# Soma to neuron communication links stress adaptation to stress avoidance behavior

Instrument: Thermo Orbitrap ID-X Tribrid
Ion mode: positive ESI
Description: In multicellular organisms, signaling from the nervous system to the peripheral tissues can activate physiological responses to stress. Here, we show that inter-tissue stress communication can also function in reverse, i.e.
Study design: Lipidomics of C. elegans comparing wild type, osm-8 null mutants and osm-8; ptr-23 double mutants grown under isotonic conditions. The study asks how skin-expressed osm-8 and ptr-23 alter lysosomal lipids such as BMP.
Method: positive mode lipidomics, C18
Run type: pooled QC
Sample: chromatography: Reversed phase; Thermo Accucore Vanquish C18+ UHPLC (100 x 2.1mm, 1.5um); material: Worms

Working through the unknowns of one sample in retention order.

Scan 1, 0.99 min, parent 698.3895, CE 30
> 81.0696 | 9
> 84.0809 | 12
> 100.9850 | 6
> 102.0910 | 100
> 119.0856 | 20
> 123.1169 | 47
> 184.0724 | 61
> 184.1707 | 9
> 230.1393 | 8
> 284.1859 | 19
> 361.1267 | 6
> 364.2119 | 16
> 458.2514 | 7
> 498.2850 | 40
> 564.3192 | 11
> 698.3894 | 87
Ranked ion formulas (unconfirmed): C39H56NO10+ 0.69. Top candidate: [M+H]+ of C39H55NO10. If C39H56NO10+: peaks explained: 498.2850 C29H40NO6+, 364.2119 C20H30NO5+, 361.1267 C19H21O7+, 284.1859 C15H26NO4+, 123.1169 C9H15+, 119.0856 C9H11+, 102.0910 C5H12NO+, 84.0809 C5H10N+, 81.0696 C6H9+. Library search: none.

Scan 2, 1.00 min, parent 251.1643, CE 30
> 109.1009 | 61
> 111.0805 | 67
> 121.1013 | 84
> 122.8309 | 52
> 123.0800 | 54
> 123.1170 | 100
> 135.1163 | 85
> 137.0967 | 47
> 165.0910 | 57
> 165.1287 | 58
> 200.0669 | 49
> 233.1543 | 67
Ion C15H23O3+, likely [M+H]+ of C15H22O3; structure open. (p = 0.74) The spectrum may be mixed.
Fragment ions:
  109.1009 C8H13+
  111.0805 C7H11O+
  121.1013 C9H13+
  123.0800 C8H11O+
  123.1170 C9H15+
  135.1163 C10H15+
  137.0967 C9H13O+
  165.0910 C10H13O2+

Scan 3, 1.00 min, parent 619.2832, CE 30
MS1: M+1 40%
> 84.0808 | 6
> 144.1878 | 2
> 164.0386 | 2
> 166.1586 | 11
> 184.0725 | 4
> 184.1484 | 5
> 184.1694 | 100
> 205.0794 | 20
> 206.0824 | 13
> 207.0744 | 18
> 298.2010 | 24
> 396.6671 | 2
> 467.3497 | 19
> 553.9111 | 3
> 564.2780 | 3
Fragments with one fitting formula: 166.1586 C11H20N+, 84.0808 C5H10N+. Formula: undetermined. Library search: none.

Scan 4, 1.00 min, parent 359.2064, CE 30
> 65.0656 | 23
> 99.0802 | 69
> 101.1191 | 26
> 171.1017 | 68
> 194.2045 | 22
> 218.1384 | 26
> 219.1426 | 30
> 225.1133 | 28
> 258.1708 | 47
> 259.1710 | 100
Ion formula probably C18H31O7+. Another ion of the same compound would help confirm this. The spectrum may be mixed.

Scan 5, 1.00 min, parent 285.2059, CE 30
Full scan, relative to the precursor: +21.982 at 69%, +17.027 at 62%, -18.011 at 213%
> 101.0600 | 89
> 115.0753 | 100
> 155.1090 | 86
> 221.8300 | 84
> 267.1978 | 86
Ion formula probably C16H29O4+.

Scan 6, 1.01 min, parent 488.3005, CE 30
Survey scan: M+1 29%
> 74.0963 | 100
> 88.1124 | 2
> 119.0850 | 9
Ion formula probably C28H42NO6+. A better scan would help confirm this. (p = 0.79).
Fragment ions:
  74.0963 C4H12N+
  119.0850 C9H11+

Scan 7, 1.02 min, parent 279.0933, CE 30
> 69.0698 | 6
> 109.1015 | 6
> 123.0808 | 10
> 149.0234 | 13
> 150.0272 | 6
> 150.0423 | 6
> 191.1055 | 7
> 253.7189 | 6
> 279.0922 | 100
Ion formula probably C18H16OP+. This spectrum alone may not be enough to confirm it. The spectrum may be mixed.

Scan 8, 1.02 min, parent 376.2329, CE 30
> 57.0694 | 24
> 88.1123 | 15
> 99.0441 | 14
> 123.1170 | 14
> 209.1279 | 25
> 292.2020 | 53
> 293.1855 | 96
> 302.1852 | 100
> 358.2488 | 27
Ion formula probably C18H34NO7+. Another ion of the same compound would help confirm this. The spectrum may be mixed.

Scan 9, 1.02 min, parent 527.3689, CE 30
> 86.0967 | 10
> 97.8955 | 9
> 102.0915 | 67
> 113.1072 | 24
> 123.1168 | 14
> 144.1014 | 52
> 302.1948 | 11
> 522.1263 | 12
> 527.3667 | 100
Ion formula probably C28H51N2O7+. (p = 0.78).
Fragment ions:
  86.0967 C5H12N+
  102.0915 C5H12NO+
  113.1072 C6H13N2+
  123.1168 C9H15+
  144.1014 C7H14NO2+
  302.1948 C15H28NO5+
  527.3667 precursor

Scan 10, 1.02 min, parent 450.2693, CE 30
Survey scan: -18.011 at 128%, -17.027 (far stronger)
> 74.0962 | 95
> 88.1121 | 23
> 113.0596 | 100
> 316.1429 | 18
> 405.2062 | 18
Fragments with one fitting formula: 113.0596 C6H9O2+, 88.1121 C5H14N+, 74.0962 C4H12N+. Ranked ion formulas (unconfirmed): C21H40NO9+ 0.53. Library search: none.

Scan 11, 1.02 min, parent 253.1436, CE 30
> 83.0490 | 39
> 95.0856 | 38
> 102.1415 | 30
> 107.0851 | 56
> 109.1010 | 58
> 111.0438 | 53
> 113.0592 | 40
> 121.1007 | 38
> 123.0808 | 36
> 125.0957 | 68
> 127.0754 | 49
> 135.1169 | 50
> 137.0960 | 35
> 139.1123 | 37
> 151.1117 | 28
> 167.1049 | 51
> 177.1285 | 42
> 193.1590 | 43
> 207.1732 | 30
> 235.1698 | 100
Ion formula probably C14H21O4+. A better scan would help confirm this. (p = 0.79) The spectrum may be mixed.
Fragment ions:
  83.0490 C5H7O+
  95.0856 C7H11+
  107.0851 C8H11+
  109.1010 C8H13+
  111.0438 C6H7O2+
  113.0592 C6H9O2+
  121.1007 C9H13+
  123.0808 C8H11O+
  125.0957 C8H13O+
  127.0754 C7H11O2+
  135.1169 C10H15+
  137.0960 C9H13O+
  139.1123 C9H15O+
  151.1117 C10H15O+

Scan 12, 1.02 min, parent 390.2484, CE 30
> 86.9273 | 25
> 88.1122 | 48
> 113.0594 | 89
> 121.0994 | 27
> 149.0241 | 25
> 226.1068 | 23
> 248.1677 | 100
Ion formula probably C19H36NO7+. A better scan would help confirm this. The spectrum may be mixed.

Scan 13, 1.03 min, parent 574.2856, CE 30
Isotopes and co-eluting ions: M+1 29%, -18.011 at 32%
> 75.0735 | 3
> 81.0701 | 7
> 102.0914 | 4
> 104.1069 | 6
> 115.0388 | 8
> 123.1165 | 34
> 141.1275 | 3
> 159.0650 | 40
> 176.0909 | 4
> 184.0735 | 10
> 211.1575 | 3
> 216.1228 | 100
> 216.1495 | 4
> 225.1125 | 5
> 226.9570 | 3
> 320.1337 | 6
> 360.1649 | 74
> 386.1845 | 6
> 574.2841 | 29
Ion formula probably C27H44NO12+. (p = 0.78).
Fragment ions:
  81.0701 C6H9+
  102.0914 C5H12NO+
  104.1069 C5H14NO+
  115.0388 C5H7O3+
  123.1165 C9H15+
  159.0650 C7H11O4+
  184.0735 C9H12O4+•
  216.1228 C10H18NO4+
  225.1125 C12H17O4+
  320.1337 C13H22NO8+
  360.1649 C16H26NO8+
  574.2841 precursor

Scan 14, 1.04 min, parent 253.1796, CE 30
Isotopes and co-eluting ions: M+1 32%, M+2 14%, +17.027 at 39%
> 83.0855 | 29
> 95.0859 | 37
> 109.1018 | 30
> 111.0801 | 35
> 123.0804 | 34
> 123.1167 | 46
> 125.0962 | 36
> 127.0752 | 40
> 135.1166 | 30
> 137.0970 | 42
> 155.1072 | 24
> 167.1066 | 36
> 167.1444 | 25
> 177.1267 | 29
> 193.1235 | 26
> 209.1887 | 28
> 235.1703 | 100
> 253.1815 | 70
Losses from the precursor: CO2 to 209.1887. Fragments with one fitting formula: 167.1066 C10H15O2+, 135.1166 C10H15+, 127.0752 C7H11O2+, 125.0962 C8H13O+, 123.1167 C9H15+, 123.0804 C8H11O+, 111.0801 C7H11O+, 83.0855 C6H11+. Formula: undetermined. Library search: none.

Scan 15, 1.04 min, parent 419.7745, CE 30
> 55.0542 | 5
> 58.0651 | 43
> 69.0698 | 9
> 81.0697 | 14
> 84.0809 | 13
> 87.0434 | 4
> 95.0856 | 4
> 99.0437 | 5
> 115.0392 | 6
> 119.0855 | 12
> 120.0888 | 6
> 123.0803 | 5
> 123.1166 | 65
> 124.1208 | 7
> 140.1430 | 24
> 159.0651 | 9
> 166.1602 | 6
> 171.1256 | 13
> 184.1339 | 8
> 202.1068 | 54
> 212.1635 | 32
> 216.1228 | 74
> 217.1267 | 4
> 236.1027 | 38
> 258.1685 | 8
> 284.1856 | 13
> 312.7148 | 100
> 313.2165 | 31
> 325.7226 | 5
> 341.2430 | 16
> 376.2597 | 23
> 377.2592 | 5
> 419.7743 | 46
Fragments with one fitting formula: 159.0651 C7H11O4+, 140.1430 C9H18N+, 123.1166 C9H15+, 119.0855 C9H11+, 115.0392 C5H7O3+, 84.0809 C5H10N+, 81.0697 C6H9+, 69.0698 C5H9+, 58.0651 C3H8N+. Formula: undetermined. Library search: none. The spectrum may be mixed.

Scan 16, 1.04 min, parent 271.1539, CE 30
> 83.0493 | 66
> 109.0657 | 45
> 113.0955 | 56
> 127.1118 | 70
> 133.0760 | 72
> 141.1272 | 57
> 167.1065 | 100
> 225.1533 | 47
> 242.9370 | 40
Ion formula probably C14H23O5+. (p = 0.51) The spectrum may be mixed.
Fragment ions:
  83.0493 C5H7O+
  113.0955 C7H13O+
  127.1118 C8H15O+
  141.1272 C9H17O+
  167.1065 C10H15O2+
